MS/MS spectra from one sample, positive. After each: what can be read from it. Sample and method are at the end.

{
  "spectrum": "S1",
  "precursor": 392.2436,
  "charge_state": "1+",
  "peakList": [[60.0450, 9, "C2H6NO+"], [81.0703, 11, "C6H9+"], [86.0925, 10], [86.0965, 61, "C5H12N+"], [100.0396, 15, "C4H6NO2+"], [105.0705, 9, "C8H9+"], [119.0858, 11, "C9H11+"], [120.0808, 100, "C8H10N+"], [131.0862, 10, "C10H11+"], [133.1017, 13, "C10H13+"], [145.1018, 32, "C11H13+"], [159.1173, 9, "C12H15+"], [171.1175, 26, "C13H15+"], [227.1796, 13, "C17H23+"], [229.1597, 14, "C16H21O+"], [233.1662, 60], [247.1697, 61, "C16H23O2+"], [251.1798, 86, "C19H23+"], [253.1966, 39, "C19H25+"], [286.2175, 25, "C19H28NO+"], [297.1868, 13], [310.2164, 57, "C21H28NO+ (loss of CH6O4)"], [314.2119, 9, "C20H28NO2+ (loss of C2H6O3)"], [328.2273, 55, "C21H30NO2+ (loss of CH2O2 + H2O)"], [356.2230, 49, "C22H30NO3+ (loss of 2 H2O)"], [357.1370, 27], [374.2341, 32, "C22H32NO4+ (loss of H2O)"], [392.2485, 44]]
}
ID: Ion C22H34NO5+, likely [M+H]+ of C22H33NO5; structure open. This scan alone may not settle the call. Confidence 0.80. Elutes at 3.5 min.

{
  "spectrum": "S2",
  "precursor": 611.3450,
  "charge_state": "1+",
  "peakList": [[83.0860, 4, "C6H11+"], [124.0761, 7, "C7H10NO+"], [139.0300, 4], [142.0865, 6, "C7H12NO2+"], [153.0019, 4], [157.1341, 4, "C8H17N2O+"], [166.0867, 17, "C9H12NO2+"], [180.1023, 14, "C10H14NO2+"], [249.2667, 4], [344.1724, 6, "C16H26NO7+"], [345.1813, 100, "C19H25N2O4+"], [374.3645, 4], [470.2655, 33, "C26H36N3O5+"], [486.2594, 18, "C26H36N3O6+"], [611.3428, 22, "C33H47N4O7+ (precursor)"]]
}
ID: Ion C33H47N4O7+, likely [M+H]+ of C33H46N4O7; structure open. Confidence 0.86. Elutes at 3.5 min.
Possible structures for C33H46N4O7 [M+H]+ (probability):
  CCC1C(C=C2NC(Cc3[nH]c(CC4NC(=O)C(C(C)O)=C4C)c(C)c3CCC(=O)O)=C(CCC(=O)O)C2C)NC(=O)C1C, p=0.09
  CCC1C(CC2=NC(Cc3[nH]c(CC4NC(=O)C(CCO)=C4C)c(C)c3CCC(=O)O)C(CCC(=O)O)=C2C)NC(=O)C1C (in silico), p=0.07
  CCC1=C(C)C(Cc2[nH]c(Cc3[nH]c(CC4NC(=O)C(C)C4CCO)c(C)c3CCC(=O)O)c(CCC(=O)O)c2C)NC1=O (in silico), p=0.04
  something else, p=0.80

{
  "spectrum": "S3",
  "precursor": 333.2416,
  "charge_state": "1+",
  "peakList": [[81.0702, 18, "C6H9+"], [85.0650, 8, "C5H9O+"], [93.0698, 16, "C7H9+"], [95.0856, 21, "C7H11+"], [105.0700, 7, "C8H9+"], [107.0857, 17, "C8H11+"], [109.1013, 23, "C8H13+"], [119.0857, 7, "C9H11+"], [121.1014, 24, "C9H13+"], [131.0861, 7, "C10H11+"], [133.1017, 8, "C10H13+"], [145.1013, 9, "C11H13+"], [147.1171, 9, "C11H15+"], [149.0965, 8, "C10H13O+"], [157.1015, 6, "C12H13+"], [159.1168, 8, "C12H15+"], [164.1073, 22], [171.1174, 9, "C13H15+"], [173.1326, 8, "C13H17+"], [209.1053, 7], [251.1808, 8, "C19H23+ (loss of C2H10O3)"], [255.2110, 8, "C19H27+ (loss of C2H6O3)"], [269.1885, 27], [287.2003, 24, "C19H27O2+ (loss of C2H6O)"], [297.2194, 13], [315.1970, 14], [315.2327, 20, "C21H31O2+ (loss of H2O)"], [333.2430, 100, "C21H33O3+ (precursor)"]]
}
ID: Ion C21H33O3+, likely [M+H]+ of C21H32O3; structure open. Confidence 0.75. Elutes at 3.5 min.
Possible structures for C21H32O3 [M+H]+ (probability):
  Alfaxalone, CC(=O)C1CCC2C3CCC4CC(O)CCC4(C)C3C(=O)CC12C, p=0.08
  oxymetholone, CC12CC(=CO)C(=O)CC1CCC1C2CCC2(C)C1CCC2(C)O, p=0.04
  5beta-dihydrodeoxycorticosterone, CC12CCC(=O)CC1CCC1C2CCC2(C)C(C(=O)CO)CCC12, p=0.03
  something else, p=0.85

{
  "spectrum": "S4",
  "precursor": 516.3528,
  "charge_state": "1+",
  "peakList": [[81.0701, 6, "C6H9+"], [86.0967, 4], [110.0708, 4], [113.0965, 8, "C7H13O+"], [118.9460, 4], [120.0814, 4], [145.1023, 5, "C11H13+"], [157.1015, 4, "C12H13+"], [174.9410, 4], [183.0430, 3], [195.1172, 6, "C15H15+"], [196.1647, 4], [209.1328, 5, "C16H17+"], [223.1477, 7, "C17H19+"], [251.1797, 14, "C19H23+"], [269.1898, 7, "C19H25O+"], [352.8275, 4], [363.2701, 19], [381.2798, 16, "C26H37O2+"], [409.2746, 84], [410.2758, 15], [427.2839, 100, "C27H39O4+ (loss of H11NO4)"], [428.2893, 17], [445.2944, 38, "C27H41O5+ (loss of H9NO3)"], [446.3007, 5], [449.8602, 4]]
}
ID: Ion C27H50NO8+, likely [M+NH4]+ of C27H46O8; structure open. Likely class: Steroids and steroid derivatives. Confidence 0.87. Elutes at 3.5 min.

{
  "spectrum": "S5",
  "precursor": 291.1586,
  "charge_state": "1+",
  "peakList": [[62.0605, 10], [81.0699, 11, "C6H9+"], [93.0702, 9, "C7H9+"], [95.0856, 5, "C7H11+"], [97.0648, 10, "C6H9O+"], [107.0856, 11, "C8H11+"], [109.1014, 12, "C8H13+"], [119.0856, 11, "C9H11+"], [121.0287, 5, "C7H5O2+"], [121.0649, 11, "C8H9O+"], [133.1014, 5, "C10H13+"], [135.0807, 14, "C9H11O+"], [147.1172, 6, "C11H15+"], [149.0965, 5, "C10H13O+"], [157.1010, 5, "C12H13+"], [166.0864, 11], [175.1122, 61, "C12H15O+"], [199.1485, 9, "C15H19+ (loss of C2H4O4)"], [209.1327, 10, "C16H17+ (loss of CH6O4)"], [217.1603, 6], [227.1436, 35, "C16H19O+ (loss of CH2O2 + H2O)"], [245.1534, 28, "C16H21O2+ (loss of CH2O2)"], [254.1747, 10], [272.1859, 19], [273.1090, 5], [273.1493, 9, "C17H21O3+ (loss of H2O)"], [273.1866, 18], [291.1590, 100, "C17H23O4+ (precursor)"]]
}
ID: Tentative composition C17H23O4+. Confidence 0.72. Elutes at 3.5 min.

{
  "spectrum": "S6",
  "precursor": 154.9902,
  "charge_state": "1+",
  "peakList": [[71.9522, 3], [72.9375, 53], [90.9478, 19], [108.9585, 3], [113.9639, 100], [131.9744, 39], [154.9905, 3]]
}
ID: Reads as inorganic or metal-containing ion. Confidence 0.80. Elutes at 3.5 min.

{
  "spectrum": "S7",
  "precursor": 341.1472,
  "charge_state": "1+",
  "peakList": [[55.0548, 4, "C4H7+"], [60.0449, 2, "C2H6NO+"], [80.8828, 1], [83.0859, 15, "C6H11+"], [105.0699, 2, "C8H9+"], [109.0649, 2], [119.0854, 2, "C9H11+"], [126.0916, 38, "C7H12NO+"], [127.0947, 3], [147.0656, 7, "C6H11O4+"], [212.1284, 2], [217.0712, 52, "C10H12NNaO3+•"], [218.0746, 3], [278.8762, 2], [280.1908, 7], [287.8422, 2], [307.9871, 2], [310.1541, 2], [313.1515, 2], [326.8414, 2], [341.1472, 100, "C17H22N2NaO4+ (precursor)"]]
}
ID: Tentative composition C17H22N2NaO4+. This scan alone may not settle the call. Confidence 0.76. Elutes at 3.5 min.

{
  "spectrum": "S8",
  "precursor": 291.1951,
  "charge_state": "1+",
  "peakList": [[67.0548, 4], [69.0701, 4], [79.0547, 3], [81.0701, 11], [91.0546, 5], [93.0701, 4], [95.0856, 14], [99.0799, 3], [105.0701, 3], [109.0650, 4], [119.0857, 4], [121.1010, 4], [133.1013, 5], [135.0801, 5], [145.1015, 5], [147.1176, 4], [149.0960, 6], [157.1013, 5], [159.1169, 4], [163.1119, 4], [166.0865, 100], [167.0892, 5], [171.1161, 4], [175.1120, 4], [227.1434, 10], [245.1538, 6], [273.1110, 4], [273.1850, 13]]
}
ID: Tentative composition C18H27O3+. Elutes at 3.5 min.

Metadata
Species: Rattus norvegicus
MS platform: Q Exactive
Study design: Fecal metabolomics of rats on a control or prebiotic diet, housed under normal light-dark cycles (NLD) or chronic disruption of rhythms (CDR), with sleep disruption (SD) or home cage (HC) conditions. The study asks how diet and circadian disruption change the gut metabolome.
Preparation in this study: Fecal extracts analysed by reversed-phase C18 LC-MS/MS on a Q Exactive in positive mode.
Treatment: prebiotic diet
Setting: chronic disruption of rhythms
Material: feces
Data set: ONR Primary - Rat - fecal
Keywords: ONR, Stool, metabolomics, sleep, GNPS
Repository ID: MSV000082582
